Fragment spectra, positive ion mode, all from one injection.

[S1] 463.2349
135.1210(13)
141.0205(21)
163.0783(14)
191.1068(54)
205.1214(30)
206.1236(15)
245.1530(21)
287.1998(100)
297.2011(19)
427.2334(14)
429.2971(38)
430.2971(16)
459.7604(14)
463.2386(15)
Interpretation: Tentative composition C25H35O8+. A better scan would help confirm this. Some main peaks are unassigned, so the spectrum may be mixed. tR 244 s.

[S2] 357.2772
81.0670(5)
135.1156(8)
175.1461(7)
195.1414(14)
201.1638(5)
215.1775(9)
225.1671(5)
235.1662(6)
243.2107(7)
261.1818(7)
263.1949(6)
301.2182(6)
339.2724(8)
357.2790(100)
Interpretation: Tentative composition C24H37O2+. tR 247 s.

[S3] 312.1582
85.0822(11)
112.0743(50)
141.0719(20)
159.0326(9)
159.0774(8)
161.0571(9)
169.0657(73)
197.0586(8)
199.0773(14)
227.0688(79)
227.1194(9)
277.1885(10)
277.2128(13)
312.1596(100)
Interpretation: Likely formula C19H21NO3 ([M+H]+, ion C19H22NO3+). (p = 0.86). tR 250 s.
Structure candidates for C19H21NO3 [M+H]+, most likely first: 46% Piperettine, O=C(C=CC=CC=Cc1ccc2c(c1)OCO2)N1CCCCC1 | 4% 6-[phenyl(piperidin-1-yl)methyl]-1,3-benzodioxol-5-ol, Oc1cc2c(cc1C(c1ccccc1)N1CCCCC1)OCO2 | 50% not listed

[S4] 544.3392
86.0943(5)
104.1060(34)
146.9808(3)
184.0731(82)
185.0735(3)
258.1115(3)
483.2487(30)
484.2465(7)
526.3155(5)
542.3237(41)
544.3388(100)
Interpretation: Likely the lipid LPC 20:4 (C28H50NO7P, [M+H]+). (p = 0.71). tR 254 s.

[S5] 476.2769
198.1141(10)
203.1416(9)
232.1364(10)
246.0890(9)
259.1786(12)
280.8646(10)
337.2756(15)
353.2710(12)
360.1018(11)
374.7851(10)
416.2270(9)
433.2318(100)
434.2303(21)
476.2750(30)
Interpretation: Likely the lipid LPE 16:0 (C21H44NO7P, [M+Na]+). (p = 0.82). tR 260 s.

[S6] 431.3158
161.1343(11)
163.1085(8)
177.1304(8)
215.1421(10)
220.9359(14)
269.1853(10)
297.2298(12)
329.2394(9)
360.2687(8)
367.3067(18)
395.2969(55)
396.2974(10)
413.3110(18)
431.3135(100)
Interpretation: Tentative composition C27H43O4+. tR 262 s.

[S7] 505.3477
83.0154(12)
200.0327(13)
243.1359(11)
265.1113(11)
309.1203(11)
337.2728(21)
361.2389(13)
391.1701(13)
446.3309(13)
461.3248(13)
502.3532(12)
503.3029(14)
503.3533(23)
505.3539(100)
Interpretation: Tentative composition C28H50NaO6+. A better scan would help confirm this. tR 271 s.

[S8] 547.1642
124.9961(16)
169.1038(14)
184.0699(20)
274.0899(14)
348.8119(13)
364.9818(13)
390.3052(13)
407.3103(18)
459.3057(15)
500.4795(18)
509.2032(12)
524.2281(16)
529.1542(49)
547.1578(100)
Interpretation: Precursor loses H2O to 529.1542. tR 273 s.

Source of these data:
Sample origin: Homo sapiens
MS platform: maXis
Preparation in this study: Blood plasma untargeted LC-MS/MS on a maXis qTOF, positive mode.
Time: 360 min after dosing
Clinical group: after antibiotics
Treatment: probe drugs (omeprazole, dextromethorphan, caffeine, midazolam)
Material: blood plasma
Method: LC-MS/MS positive mode maXis
Dataset: INN - Drug Metabolism Blood
Keywords: blood, human, mass spectrometry, metabolomics, untargeted, drug metabolism
